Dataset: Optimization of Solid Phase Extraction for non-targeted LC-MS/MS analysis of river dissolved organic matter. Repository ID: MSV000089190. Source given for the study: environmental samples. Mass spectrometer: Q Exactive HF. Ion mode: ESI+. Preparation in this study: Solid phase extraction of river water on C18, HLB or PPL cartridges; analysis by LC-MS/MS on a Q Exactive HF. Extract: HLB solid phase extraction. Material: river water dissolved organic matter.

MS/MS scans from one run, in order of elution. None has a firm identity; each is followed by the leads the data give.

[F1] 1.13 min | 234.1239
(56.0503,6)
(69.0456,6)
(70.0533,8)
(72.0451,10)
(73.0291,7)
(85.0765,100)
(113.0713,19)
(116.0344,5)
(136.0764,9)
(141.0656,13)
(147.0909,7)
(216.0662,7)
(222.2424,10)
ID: C12H16N3O2+; most likely C12H15N3O2 as [M+H]+. No structure assigned. Class: Carboxylic acids and derivatives.
Peak assignments: 56.0503: C3H6N+ | 69.0456: C3H5N2+ | 72.0451: C3H6NO+ | 73.0291: C3H5O2+ | 85.0765: C4H9N2+ | 113.0713: C5H9N2O+ | 136.0764: C8H10NO+ loss of C4H6N2O | 141.0656: C6H9N2O2+ loss of C6H7N
Candidates for C12H15N3O2 [M+H]+, with the chance of each: 0.12 2-(2-oxopiperazin-1-yl)-N-phenylacetamide, O=C(CN1CCNCC1=O)Nc1ccccc1 | 0.88 other

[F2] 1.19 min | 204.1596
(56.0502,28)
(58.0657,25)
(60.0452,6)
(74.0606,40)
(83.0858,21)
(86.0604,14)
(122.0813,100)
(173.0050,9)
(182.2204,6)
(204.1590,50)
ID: C10H22NO3+; most likely C10H21NO3 as [M+H]+. No structure assigned.
Peak assignments: 56.0502: C3H6N+ | 58.0657: C3H8N+ | 60.0452: C2H6NO+ | 74.0606: C3H8NO+ | 83.0858: C6H11+ | 86.0604: C4H8NO+ | 122.0813: C4H12NO3+ loss of C6H10 | 204.1590: C10H22NO3+ precursor
Candidates for C10H21NO3 [M+H]+, with the chance of each: 0.22 2-(cyclohexylamino)-2-(hydroxymethyl)propane-1,3-diol, OCC(CO)(CO)NC1CCCCC1 | 0.06 N,N-bis(2-hydroxyethyl)cyclohexanamine oxide, [O-][N+](CCO)(CCO)C1CCCCC1 (in silico) | 0.72 other

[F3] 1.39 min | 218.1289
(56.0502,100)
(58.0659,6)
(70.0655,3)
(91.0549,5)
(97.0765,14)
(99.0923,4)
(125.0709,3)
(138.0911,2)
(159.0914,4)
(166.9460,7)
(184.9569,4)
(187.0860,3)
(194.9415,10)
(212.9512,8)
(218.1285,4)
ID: [M+H]+ of C12H15N3O, probably Noramidopyrine, CNc1c(C)n(C)n(-c2ccccc2)c1=O. Class: Azoles.
Peak assignments: 56.0502: C3H6N+ | 58.0659: C3H8N+ | 91.0549: C7H7+ | 97.0765: C5H9N2+ | 99.0923: C5H11N2+ | 218.1285: C12H16N3O+ precursor
Candidates for C12H15N3O [M+H]+, with the chance of each: 0.90 Noramidopyrine, CNc1c(C)n(C)n(-c2ccccc2)c1=O | 0.10 other

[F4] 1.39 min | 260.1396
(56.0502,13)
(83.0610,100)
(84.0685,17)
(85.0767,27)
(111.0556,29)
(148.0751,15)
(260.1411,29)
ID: Tentative composition C14H18N3O2+.
Peak assignments: 56.0502: C3H6N+ | 83.0610: C4H7N2+ | 85.0767: C4H9N2+ | 111.0556: C5H7N2O+ | 148.0751: C9H10NO+ | 260.1411: C14H18N3O2+ precursor

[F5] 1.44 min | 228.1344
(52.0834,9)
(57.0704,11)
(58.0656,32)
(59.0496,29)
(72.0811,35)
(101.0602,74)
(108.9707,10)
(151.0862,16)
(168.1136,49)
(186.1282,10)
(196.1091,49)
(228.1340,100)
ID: Precursor loses CH4O to 196.1091, C2H4O2 to 168.1136. By mass alone: 168.1136 C8H14N3O+, 101.0602 C5H9O2+, 72.0811 C4H10N+, 59.0496 C3H7O+, 58.0656 C3H8N+, 57.0704 C4H9+. No formula scored well. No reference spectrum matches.

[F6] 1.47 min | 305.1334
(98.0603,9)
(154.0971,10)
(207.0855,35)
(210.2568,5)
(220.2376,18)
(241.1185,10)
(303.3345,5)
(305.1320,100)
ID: Precursor loses CH2O2 + H2O to 241.1185. By mass alone: 98.0603 C5H8NO+. No formula scored well. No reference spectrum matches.

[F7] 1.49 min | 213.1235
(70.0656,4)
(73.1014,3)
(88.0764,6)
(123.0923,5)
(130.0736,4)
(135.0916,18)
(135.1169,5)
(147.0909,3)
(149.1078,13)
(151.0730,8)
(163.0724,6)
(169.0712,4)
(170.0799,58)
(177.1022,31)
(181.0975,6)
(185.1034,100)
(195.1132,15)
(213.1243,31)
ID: C10H17N2O3+; most likely C10H16N2O3 as [M+H]+. No structure assigned.

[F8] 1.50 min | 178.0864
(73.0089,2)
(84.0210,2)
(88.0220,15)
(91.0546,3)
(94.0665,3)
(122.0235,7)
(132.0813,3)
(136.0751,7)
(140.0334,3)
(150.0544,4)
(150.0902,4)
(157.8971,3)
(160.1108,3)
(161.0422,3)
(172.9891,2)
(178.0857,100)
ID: Precursor loses C2H4 to 150.0544, C2H2O to 136.0751, CH2O2 to 132.0813, C4H8 to 122.0235. By mass alone: 132.0813 C9H10N+, 122.0235 C6H4NO2+, 91.0546 C7H7+. Possible markers: 91.0546 (benzyl or tropylium). No formula scored well. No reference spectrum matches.
